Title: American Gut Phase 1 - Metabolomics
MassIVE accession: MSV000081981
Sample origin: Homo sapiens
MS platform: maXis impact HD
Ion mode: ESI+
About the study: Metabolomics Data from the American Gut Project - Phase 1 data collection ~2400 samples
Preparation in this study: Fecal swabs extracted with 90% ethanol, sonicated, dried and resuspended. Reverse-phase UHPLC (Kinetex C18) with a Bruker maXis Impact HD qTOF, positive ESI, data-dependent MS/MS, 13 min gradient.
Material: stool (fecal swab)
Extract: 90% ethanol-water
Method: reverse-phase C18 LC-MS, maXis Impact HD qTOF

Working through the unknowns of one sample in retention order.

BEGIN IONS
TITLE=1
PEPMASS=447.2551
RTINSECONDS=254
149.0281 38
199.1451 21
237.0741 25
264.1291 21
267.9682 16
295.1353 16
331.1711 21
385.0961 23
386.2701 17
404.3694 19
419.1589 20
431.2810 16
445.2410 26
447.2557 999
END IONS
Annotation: Composition C20H40NaO9+; not identified further. Another ion of the same compound would help confirm this.

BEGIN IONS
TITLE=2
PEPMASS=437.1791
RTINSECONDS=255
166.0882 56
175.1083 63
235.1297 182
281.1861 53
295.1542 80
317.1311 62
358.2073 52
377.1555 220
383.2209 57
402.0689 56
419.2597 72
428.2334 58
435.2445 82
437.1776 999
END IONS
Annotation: Ion formula probably C20H30NaO9+.

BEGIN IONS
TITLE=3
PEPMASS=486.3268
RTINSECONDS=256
89.0592 61 C4H9O2+
133.0844 36
143.1067 999 C8H15O2+
168.0998 36
171.1152 33
361.1754 58
469.3043 127
470.3008 48
471.3210 43
484.2578 36
486.3282 264 precursor
END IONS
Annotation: Ion formula probably C22H48NO10+. Another ion of the same compound would help confirm this.

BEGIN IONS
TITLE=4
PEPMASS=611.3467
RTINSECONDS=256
150.0918 470 C9H12NO+
151.0961 120
166.0909 57
168.1012 912 C9H14NO2+
169.1045 78
180.1012 245 C10H14NO2+
181.1044 45
254.1398 38
275.1707 145 C11H23N4O4+
293.1856 999 C16H25N2O3+
294.1898 271
303.1643 50 C12H23N4O5+
609.3739 63
611.3476 333 precursor
END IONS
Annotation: Likely formula C33H46N4O7 ([M+H]+, ion C33H47N4O7+).

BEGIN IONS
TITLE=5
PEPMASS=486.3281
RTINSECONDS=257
133.0872 58
143.1066 999 C8H15O2+
144.1082 74
275.1766 33
345.1444 36
469.3001 198 C22H45O10+ (loss of NH3)
470.3039 50
471.3066 31
486.3241 255 precursor
END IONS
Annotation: Ion formula probably C22H48NO10+. Another ion of the same compound would help confirm this.

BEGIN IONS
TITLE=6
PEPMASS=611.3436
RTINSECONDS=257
126.0927 139
150.0914 999 C9H12NO+
168.1014 924 C9H14NO2+
169.1090 202
170.1108 109
177.1158 114
180.1019 270 C10H14NO2+
194.0811 184 C10H12NO3+
233.1627 131
275.1747 287 C16H23N2O2+
293.1845 800 C16H25N2O3+
294.1859 244
609.3603 178
611.3412 783 precursor
END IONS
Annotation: Likely formula C33H46N4O7 ([M+H]+, ion C33H47N4O7+). A better scan would help confirm this.

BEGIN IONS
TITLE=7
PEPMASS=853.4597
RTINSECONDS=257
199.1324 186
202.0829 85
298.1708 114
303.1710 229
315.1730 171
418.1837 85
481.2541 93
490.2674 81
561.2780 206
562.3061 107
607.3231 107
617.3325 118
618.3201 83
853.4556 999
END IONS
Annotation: No formula scored well. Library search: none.

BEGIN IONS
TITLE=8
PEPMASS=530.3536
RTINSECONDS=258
89.0596 99 C4H9O2+
133.0842 86
143.1060 999 C8H15O2+
144.1060 73
145.1125 58
337.1888 31
408.2848 37
513.3268 173 C24H49O11+ (loss of NH3)
514.3357 94
519.2043 39
530.3515 378 precursor
END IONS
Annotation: Tentatively CCCCCC(=O)OCCOCCOCCOCCOCCOCCOCCOCCOCCO (C24H48O11, [M+NH4]+).
Chance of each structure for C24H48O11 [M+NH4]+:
0.68 CCCCCC(=O)OCCOCCOCCOCCOCCOCCOCCOCCOCCO
0.32 other

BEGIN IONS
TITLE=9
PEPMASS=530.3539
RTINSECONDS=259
89.0597 69 C4H9O2+
133.0852 77 C6H13O3+
143.1055 999 C8H15O2+
144.1089 97
275.1844 73 C14H27O5+
456.7049 31
513.3290 261 C24H49O11+ (loss of NH3)
515.3414 44
530.3553 445 precursor
END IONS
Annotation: Tentatively CCCCCC(=O)OCCOCCOCCOCCOCCOCCOCCOCCOCCO (C24H48O11, [M+NH4]+). Class: Fatty Acyls.
Chance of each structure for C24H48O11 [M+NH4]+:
0.68 CCCCCC(=O)OCCOCCOCCOCCOCCOCCOCCOCCOCCO
0.32 other

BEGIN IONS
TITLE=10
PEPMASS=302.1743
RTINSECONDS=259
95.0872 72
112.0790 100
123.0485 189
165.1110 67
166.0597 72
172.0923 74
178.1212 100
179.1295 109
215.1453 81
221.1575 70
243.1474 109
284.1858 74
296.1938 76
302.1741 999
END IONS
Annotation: Composition C18H24NO3+; not identified further. A better scan would help confirm this.

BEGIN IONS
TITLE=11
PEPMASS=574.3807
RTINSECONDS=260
88.0522 32
89.0588 45 C4H9O2+
143.1066 999 C8H15O2+
144.1078 46
180.1029 41
221.1355 35
283.0540 38
448.1561 33
465.0201 32
557.3484 174
558.3600 122
571.2318 30
571.3742 33
574.3777 353 precursor
END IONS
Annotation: Tentatively CCCCCC(=O)OCCOCCOCCOCCOCCOCCOCCOCCOCCOCCO (C26H52O12, [M+NH4]+).
Chance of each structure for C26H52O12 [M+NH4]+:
0.64 CCCCCC(=O)OCCOCCOCCOCCOCCOCCOCCOCCOCCOCCO
0.04 CCC(C)(C)C(=O)OCCOCCOCCOCCOCCOCCOCCOCCOCCOCCO
0.32 other

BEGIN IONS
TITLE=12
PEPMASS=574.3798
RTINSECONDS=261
89.0610 103
133.0859 52 C6H13O3+
143.1070 999 C8H15O2+
144.1073 34
557.3511 194 C26H53O12+ (loss of NH3)
558.3478 68 C25H52NO12+ (loss of CH4)
574.3798 767 precursor
END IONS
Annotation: Tentatively CCCCCC(=O)OCCOCCOCCOCCOCCOCCOCCOCCOCCOCCO (C26H52O12, [M+NH4]+). Class: Fatty Acyls.
Chance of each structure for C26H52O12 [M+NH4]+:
0.67 CCCCCC(=O)OCCOCCOCCOCCOCCOCCOCCOCCOCCOCCO
0.04 CCC(C)(C)C(=O)OCCOCCOCCOCCOCCOCCOCCOCCOCCOCCO
0.29 other

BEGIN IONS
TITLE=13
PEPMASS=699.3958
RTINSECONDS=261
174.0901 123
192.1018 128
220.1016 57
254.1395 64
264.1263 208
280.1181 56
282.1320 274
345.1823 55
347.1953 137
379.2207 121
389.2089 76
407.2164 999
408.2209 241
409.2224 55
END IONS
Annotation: Ranked ion formulas (unconfirmed): C37H55N4O9+, score 0.14. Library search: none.

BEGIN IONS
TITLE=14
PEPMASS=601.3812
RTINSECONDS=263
89.0602 129 C4H9O2+
118.0940 50
131.0711 57
133.0851 68 C6H13O3+
143.1062 999 C8H15O2+
144.1127 70
166.0830 70
168.1115 64
404.1280 52
480.1352 53
513.6215 50
569.3148 64
599.2805 68
601.3756 152 precursor
END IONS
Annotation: Ion formula probably C28H57O13+.

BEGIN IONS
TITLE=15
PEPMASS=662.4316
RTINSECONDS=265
133.0884 85
143.1064 999 C8H15O2+
144.1100 45
177.1095 68
303.1703 62
325.1281 57 C16H21O7+
327.1126 37
335.1698 42 C15H27O8+
430.2084 39
645.4069 175 C30H61O14+ (loss of NH3)
646.4215 73
649.9321 37
659.2727 55
662.4310 553 precursor
END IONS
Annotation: Ion formula probably C30H64NO14+.

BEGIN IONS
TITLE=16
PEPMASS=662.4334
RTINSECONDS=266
133.0888 78 C9H11N+•
143.1062 693 C8H15O2+
144.1099 94
180.1042 66
222.1465 64
315.1656 111 C12H27O9+
369.1741 125
512.8130 72
645.3514 66
645.3969 127
646.4106 78
660.3276 84
660.3910 210
662.4318 999 precursor
END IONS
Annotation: Composition C30H64NO14+; not identified further. A better scan would help confirm this.

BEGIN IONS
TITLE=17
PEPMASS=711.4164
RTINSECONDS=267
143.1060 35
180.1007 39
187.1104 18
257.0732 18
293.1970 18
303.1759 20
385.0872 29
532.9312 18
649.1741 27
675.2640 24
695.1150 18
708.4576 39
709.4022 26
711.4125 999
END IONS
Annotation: Ion formula probably C32H64NaO15+. Another ion of the same compound would help confirm this.

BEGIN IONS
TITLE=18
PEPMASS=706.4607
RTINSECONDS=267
89.0591 91 C4H9O2+
133.0873 74
143.1061 863 C8H15O2+
177.1134 81
180.0993 128
192.1044 121
275.1882 77
305.1800 79
327.2127 79
487.7252 70
511.2916 91
613.3360 72
689.4351 145
706.4564 999 precursor
END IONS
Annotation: Ion formula probably C32H68NO15+. A better scan would help confirm this.

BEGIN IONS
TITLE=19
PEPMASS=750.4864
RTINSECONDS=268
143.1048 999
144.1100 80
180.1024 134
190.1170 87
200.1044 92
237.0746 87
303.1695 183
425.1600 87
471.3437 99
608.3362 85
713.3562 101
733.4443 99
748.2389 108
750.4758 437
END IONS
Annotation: Ion formula probably C34H72NO16+. A better scan would help confirm this. Much of the strong signal is not assigned to this ion.

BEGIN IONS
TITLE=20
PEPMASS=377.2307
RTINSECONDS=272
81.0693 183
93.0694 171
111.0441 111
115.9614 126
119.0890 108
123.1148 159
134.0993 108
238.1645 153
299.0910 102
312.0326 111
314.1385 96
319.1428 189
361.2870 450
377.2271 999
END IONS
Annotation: Ion formula probably C20H34NaO5+. The call may need more than this one scan.

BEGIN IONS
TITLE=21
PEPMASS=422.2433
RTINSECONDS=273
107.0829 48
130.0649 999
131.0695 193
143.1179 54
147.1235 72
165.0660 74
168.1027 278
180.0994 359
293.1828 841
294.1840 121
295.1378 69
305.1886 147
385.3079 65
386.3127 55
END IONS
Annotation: Likely formula C25H31N3O3 ([M+H]+, ion C25H32N3O3+).

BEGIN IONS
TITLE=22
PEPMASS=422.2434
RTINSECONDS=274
130.0654 999 C9H8N+
131.0675 128
168.1008 152 C9H14NO2+
180.1024 218 C10H14NO2+
293.1846 508 C16H25N2O3+ (loss of C9H7N)
294.1882 110
305.1848 67 C17H25N2O3+ (loss of C8H7N)
385.3098 48
END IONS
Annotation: Likely formula C25H31N3O3 ([M+H]+, ion C25H32N3O3+).

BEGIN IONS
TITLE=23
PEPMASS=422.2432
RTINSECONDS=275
130.0648 999 C9H8N+
131.0694 89
168.1014 130 C9H14NO2+
180.1017 216 C10H14NO2+
181.1054 42
293.1851 421 C16H25N2O3+ (loss of C9H7N)
294.1905 71
305.1846 73 C17H25N2O3+ (loss of C8H7N)
385.3176 47
END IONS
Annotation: Likely formula C25H31N3O3 ([M+H]+, ion C25H32N3O3+).

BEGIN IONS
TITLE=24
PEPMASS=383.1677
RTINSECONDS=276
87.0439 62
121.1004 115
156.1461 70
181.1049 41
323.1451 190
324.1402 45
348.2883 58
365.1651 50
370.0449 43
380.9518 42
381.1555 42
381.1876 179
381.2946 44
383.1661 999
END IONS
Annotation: Ion formula probably C17H28NaO8+.

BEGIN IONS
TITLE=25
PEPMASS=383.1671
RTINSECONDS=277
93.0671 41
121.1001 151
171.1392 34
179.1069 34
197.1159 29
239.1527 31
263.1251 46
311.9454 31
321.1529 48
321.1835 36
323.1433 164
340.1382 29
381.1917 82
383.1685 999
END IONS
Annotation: Ion formula probably C17H28NaO8+.

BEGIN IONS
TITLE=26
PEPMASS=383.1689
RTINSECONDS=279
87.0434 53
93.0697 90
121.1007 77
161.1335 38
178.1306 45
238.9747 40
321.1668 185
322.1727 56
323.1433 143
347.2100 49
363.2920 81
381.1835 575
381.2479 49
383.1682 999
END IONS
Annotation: Ion formula probably C17H28NaO8+. A better scan would help confirm this.

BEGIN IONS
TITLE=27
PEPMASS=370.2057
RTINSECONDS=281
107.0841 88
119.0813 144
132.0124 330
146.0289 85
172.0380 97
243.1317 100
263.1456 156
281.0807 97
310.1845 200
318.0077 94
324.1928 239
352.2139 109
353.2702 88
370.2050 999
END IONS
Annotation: Ion formula probably C19H32NO4S+. A better scan would help confirm this.

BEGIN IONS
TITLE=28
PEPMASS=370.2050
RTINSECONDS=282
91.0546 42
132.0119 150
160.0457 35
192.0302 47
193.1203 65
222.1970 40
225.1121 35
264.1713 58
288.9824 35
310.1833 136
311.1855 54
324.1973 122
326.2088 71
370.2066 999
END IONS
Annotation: Ion formula probably C19H32NO4S+. A better scan would help confirm this.

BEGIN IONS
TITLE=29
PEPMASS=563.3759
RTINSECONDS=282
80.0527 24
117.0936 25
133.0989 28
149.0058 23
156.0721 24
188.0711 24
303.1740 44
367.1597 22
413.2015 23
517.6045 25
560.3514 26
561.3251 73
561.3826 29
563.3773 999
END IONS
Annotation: Ion formula probably C27H56NaO10+. Another ion of the same compound would help confirm this.
